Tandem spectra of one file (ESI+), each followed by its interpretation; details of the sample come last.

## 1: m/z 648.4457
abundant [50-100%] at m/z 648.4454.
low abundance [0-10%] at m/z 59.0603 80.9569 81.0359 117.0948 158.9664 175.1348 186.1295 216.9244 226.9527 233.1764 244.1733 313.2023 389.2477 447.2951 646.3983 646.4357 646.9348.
No confident formula. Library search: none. Observed at 567 s.

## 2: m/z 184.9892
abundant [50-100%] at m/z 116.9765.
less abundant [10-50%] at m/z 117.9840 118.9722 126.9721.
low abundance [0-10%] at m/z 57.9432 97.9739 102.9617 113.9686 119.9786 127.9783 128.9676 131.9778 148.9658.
Likely inorganic or metal-containing ion. Confidence 0.80. Observed at 585 s.

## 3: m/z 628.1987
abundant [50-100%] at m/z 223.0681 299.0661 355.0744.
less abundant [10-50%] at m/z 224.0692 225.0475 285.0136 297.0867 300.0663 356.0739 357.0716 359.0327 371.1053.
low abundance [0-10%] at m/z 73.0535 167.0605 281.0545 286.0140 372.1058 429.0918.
Likely siloxane background ion. Confidence 0.95. Observed at 458 s.

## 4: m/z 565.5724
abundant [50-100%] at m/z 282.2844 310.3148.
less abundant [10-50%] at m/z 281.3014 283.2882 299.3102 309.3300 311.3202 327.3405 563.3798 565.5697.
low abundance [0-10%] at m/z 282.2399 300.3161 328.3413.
Ion formula probably C36H73N2O2+. A better scan would help confirm this. Some main peaks are unassigned, so the spectrum may be mixed. Observed at 492 s.

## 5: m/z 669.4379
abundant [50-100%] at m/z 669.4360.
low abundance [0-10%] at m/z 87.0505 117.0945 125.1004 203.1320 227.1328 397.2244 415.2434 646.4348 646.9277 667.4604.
Composition C42H63NaO3P+; not identified further. Another ion of the same compound would help confirm this. Observed at 463 s.

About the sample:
Source: Staphylococcus aureus
MS platform: maXis
Preparation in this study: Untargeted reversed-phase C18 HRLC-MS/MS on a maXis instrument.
Method: RP-C18 untargeted HRLC-MS/MS, maXis
Medium: CA-MHB
Title: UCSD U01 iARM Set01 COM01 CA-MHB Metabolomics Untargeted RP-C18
Keywords: UCSD U01
Accession: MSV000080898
